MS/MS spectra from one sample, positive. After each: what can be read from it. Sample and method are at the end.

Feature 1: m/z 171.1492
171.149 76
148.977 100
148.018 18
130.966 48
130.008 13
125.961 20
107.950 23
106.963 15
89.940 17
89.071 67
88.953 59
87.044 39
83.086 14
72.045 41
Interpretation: Ion C9H19N2O+, likely [M+H]+ of C9H18N2O; structure open. Some main peaks are unassigned, so the spectrum may be mixed. RT 201 s.

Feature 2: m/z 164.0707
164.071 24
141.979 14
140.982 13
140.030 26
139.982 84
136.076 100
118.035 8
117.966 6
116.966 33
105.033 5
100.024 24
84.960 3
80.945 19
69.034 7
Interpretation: Ion formula C9H10NO2+; adduct and structure open. Another ion of the same compound would help confirm this. Some main peaks are unassigned, so the spectrum may be mixed. RT 201 s.

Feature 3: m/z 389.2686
389.268 18 C24H37O4+ precursor
371.259 69 C24H35O3+ (H2O lost)
353.248 100 C24H33O2+ (2 H2O lost)
335.237 21 C24H31O+ (3 H2O lost)
271.205 26 C19H27O+
270.197 18 C19H26O+•
211.148 40 C16H19+
157.101 20 C12H13+
145.101 22 C11H13+
123.081 25 C8H11O+
121.101 20 C9H13+
101.060 21 C5H9O2+
95.086 41 C7H11+
81.070 26 C6H9+
Interpretation: Likely CC(CCC(=O)O)C1CCC2C3C(O)C(O)C4CC(O)CCC4(C)C3CC(O)C12C or a close isomer (C24H40O6, [M+H-2H2O]+). Class: Steroids and steroid derivatives. (p = 0.81). RT 203 s.
Ranked candidates: 0.11 3beta,7alpha,12alpha-Trihydroxychol-5-en-24-oic Acid, CC(CCC(=O)O)C1CCC2C3C(O)C=C4CC(O)CCC4(C)C3CC(O)C12C as [M+H-H2O]+; 0.05 CC(CCC(=O)O)C1CCC2C3C(O)C(O)C4CC(O)CCC4(C)C3CC(O)C12C as [M+H-2H2O]+; 0.04 CC(CCC(=O)O)C1CCC2C3C(=O)C(O)C4CC(O)CCC4(C)C3CCC12C as [M+H-H2O]+; 0.80 not listed

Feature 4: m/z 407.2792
371.258 37 C24H35O3+ (2 H2O lost)
353.248 48 C24H33O2+ (3 H2O lost)
335.237 16 C24H31O+ (H8O4 lost)
282.934 10
270.198 10
211.148 16 C16H19+
159.117 10 C12H15+
133.101 10 C10H13+
133.086 45
107.086 11 C8H11+
101.060 11 C5H9O2+
89.060 100
81.070 11 C6H9+
73.029 27 C3H5O2+
Interpretation: Tentative composition C24H39O5+. (p = 0.86). RT 203 s.

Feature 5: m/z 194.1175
194.118 100 C11H16NO2+ precursor
170.973 2
136.048 2
135.044 52 C8H7O2+ (C3H9N lost)
111.968 2
107.049 2 C7H7O+ (C4H9NO lost)
58.066 16 C3H8N+
Interpretation: Tentatively (4-carboxyphenyl)methyl-trimethylazanium, C[N+](C)(C)Cc1ccc(C(=O)O)cc1 (C11H16NO2, [M]+). (p = 0.58). RT 206 s.
Ranked candidates for C11H16NO2 [M]+: 0.58 (4-carboxyphenyl)methyl-trimethylazanium, C[N+](C)(C)Cc1ccc(C(=O)O)cc1; 0.06 (3-carboxyphenyl)methyl-trimethylazanium, C[N+](C)(C)Cc1cccc(C(=O)O)c1; 0.36 not listed

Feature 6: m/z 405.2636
387.255 66
369.243 90 C24H33O3+ (2 H2O lost)
351.232 58 C24H31O2+ (3 H2O lost)
287.200 83 C19H27O2+
271.205 53 C19H27O+
269.189 100 C19H25O+
253.195 51 C19H25+
251.179 51
147.117 34 C11H15+
145.101 36 C11H13+
133.101 30 C10H13+
95.085 31 C7H11+
93.070 28 C7H9+
81.070 19 C6H9+
Interpretation: Ion formula C24H37O5+; adduct and structure open. Class: Steroids and steroid derivatives. This scan alone may not settle the call. (p = 0.98). RT 209 s.

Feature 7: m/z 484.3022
484.302 100 C24H42N3O7+ precursor
466.292 6 C24H40N3O6+ (H2O lost)
465.321 2
438.298 18 C23H40N3O5+ (CH2O2 lost)
420.286 2 C23H38N3O4+ (CH2O2 + H2O lost)
156.077 29 C6H10N3O2+
140.068 11
112.087 6 C5H10N3+
110.071 40 C5H8N3+
105.070 2 C8H9+
97.101 2 C7H13+
95.060 3 C5H7N2+
83.061 2 C4H7N2+
67.054 3 C5H7+
Interpretation: Ion C24H42N3O7+, likely [M+H]+ of C24H41N3O7; structure open. This scan alone may not settle the call. (p = 0.72). RT 211 s.

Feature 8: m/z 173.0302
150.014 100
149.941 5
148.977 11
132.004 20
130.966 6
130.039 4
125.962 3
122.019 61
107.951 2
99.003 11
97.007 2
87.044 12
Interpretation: Likely inorganic or metal-containing ion. This scan alone may not settle the call. (p = 0.78). RT 212 s.

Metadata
Organism: Mus musculus
Instrument: Q Exactive
Study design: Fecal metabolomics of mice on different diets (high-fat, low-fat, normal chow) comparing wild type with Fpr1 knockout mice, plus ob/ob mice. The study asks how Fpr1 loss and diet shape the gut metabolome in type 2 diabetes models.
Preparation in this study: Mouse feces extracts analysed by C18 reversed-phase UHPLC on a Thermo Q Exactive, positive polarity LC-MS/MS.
Genotype: wild type
Material: feces
Medium: low-fat diet
Project: SEED - Fpr1
Keywords: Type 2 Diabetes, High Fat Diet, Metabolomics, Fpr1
